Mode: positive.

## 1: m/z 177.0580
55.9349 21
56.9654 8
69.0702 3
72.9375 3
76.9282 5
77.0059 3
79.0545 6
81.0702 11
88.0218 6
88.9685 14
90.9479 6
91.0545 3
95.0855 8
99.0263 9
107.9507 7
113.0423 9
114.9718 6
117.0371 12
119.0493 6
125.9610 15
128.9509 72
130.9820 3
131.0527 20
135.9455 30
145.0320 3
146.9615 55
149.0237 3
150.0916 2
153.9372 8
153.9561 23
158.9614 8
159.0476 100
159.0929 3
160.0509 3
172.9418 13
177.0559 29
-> Ion C7H13O3S+, likely [M+H]+ of C7H12O3S; structure open. Eluted at 37 s.

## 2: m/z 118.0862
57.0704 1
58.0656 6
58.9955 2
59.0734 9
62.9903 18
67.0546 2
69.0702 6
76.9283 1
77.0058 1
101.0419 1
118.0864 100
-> Ion formula C5H12NO2+; adduct and structure open. Eluted at 37 s.

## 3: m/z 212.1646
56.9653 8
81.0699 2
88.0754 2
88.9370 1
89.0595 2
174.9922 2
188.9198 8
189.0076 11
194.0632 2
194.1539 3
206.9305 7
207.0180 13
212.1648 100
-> Ion formula C12H22NO2+; adduct and structure open. This scan alone may not settle the call. Eluted at 38 s.

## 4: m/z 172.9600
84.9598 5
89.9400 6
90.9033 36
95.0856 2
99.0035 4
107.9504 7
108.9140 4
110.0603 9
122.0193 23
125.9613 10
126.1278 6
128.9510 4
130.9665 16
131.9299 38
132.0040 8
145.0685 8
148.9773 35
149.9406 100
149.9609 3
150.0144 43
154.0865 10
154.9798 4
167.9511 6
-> Likely inorganic or metal-containing ion. Confidence 0.80. Eluted at 39 s.

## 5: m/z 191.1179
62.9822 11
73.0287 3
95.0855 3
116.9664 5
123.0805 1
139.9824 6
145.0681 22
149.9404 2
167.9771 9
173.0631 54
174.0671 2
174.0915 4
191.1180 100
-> Ion formula probably C11H15N2O+. Another ion of the same compound would help confirm this. Eluted at 39 s.

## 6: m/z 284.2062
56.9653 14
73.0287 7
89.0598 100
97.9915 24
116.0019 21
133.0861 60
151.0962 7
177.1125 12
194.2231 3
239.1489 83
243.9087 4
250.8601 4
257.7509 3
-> Ion C12H30NO6+, likely [M+NH4]+ of C12H26O6; structure open. Class: Organooxygen compounds. Confidence 0.90. Eluted at 40 s.
Possible structures for C12H26O6 [M+NH4]+ (probability): 3,6,9,12,15-Pentaoxaheptadecan-1-ol, CCOCCOCCOCCOCCOCCO (54%); not listed (46%)
Peaks: 73.0287: C3H5O2+; 89.0598: C4H9O2+; 133.0861: C6H13O3+; 151.0962: C6H15O4+; 239.1489: C10H23O6+

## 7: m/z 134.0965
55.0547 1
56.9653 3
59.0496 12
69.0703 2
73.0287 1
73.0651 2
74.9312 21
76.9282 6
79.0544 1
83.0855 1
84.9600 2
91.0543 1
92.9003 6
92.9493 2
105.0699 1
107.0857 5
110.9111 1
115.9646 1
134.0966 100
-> Ion formula probably C9H12N+. This scan alone may not settle the call. Eluted at 40 s.

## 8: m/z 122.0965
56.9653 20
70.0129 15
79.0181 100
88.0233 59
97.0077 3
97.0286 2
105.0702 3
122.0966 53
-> Ion formula C8H12N+; adduct and structure open. This scan alone may not settle the call. Some main peaks are unassigned, so the spectrum may be mixed. Eluted at 41 s.

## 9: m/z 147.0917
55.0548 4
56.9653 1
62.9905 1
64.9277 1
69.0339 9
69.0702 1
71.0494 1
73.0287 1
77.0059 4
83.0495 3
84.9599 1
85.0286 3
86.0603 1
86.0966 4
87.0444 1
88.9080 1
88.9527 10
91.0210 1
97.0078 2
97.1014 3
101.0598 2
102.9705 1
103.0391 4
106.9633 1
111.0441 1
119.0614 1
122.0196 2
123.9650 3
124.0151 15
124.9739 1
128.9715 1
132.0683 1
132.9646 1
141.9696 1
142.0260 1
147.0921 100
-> Ion formula probably C9H11N2+. May be an in-source fragment. Eluted at 42 s.

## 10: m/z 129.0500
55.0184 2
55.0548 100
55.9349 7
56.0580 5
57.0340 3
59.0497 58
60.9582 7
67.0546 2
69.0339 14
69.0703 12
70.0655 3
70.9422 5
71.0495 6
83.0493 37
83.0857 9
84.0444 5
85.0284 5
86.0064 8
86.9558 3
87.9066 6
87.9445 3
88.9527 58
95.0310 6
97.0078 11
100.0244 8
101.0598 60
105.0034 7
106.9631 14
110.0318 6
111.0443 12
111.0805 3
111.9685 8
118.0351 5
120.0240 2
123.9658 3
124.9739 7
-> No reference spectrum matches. Formula: undetermined. Small ions: 69.0703 C5H9+, 55.0548 C4H7+. Eluted at 44 s.

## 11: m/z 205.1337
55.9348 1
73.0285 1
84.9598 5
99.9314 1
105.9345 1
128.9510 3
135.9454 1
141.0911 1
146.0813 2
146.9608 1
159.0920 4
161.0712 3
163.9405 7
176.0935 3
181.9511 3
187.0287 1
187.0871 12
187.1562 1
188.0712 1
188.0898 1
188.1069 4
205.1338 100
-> Ion formula probably C12H17N2O+. Eluted at 45 s.

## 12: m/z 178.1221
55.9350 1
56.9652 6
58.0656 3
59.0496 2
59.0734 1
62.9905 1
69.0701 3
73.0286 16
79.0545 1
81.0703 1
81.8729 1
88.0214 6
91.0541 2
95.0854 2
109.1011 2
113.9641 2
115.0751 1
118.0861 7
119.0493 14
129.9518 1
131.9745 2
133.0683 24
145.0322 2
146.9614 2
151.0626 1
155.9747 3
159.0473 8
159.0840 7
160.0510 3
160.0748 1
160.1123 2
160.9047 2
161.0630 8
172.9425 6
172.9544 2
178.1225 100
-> Ion formula probably C11H16NO+. This scan alone may not settle the call. Eluted at 45 s.

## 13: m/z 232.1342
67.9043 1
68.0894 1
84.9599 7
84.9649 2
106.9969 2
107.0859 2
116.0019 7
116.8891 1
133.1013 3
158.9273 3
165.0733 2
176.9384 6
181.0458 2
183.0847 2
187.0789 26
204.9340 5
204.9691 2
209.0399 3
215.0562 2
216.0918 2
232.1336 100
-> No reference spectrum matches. Formula: undetermined. Small ions: 133.1013 C10H13+, 107.0859 C8H11+. Eluted at 46 s.

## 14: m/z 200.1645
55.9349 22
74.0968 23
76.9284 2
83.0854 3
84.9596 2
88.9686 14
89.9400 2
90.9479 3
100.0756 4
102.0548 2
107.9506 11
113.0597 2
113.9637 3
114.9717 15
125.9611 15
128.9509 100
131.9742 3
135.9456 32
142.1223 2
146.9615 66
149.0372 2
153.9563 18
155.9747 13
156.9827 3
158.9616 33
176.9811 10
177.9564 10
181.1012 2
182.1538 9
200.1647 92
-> Ion formula probably C11H22NO2+. Another ion of the same compound would help confirm this. Some main peaks are unassigned, so the spectrum may be mixed. Eluted at 46 s.

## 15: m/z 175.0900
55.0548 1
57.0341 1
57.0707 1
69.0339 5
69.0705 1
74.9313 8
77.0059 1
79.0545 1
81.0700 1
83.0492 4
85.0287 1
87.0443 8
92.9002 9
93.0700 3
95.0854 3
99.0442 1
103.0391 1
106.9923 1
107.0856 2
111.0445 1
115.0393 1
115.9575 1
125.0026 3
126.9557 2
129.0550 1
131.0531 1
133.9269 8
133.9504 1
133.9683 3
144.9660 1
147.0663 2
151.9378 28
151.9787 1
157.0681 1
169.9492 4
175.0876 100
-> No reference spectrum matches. Formula: undetermined. Small ions: 95.0854 C7H11+, 83.0492 C5H7O+, 69.0339 C4H5O+. Eluted at 47 s.

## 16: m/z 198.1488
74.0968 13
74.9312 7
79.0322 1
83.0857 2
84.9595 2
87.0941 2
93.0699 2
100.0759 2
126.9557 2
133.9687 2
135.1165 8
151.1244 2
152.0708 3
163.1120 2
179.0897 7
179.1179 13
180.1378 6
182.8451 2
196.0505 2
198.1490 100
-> Ion formula probably C11H20NO2+. Eluted at 48 s.

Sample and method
Source given for the study: environmental samples
Mass spectrometer: Q Exactive
Preparation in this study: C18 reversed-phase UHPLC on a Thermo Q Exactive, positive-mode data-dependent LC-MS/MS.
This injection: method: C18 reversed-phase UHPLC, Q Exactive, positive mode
Dataset: EMP 500 Metabolomics
Keywords: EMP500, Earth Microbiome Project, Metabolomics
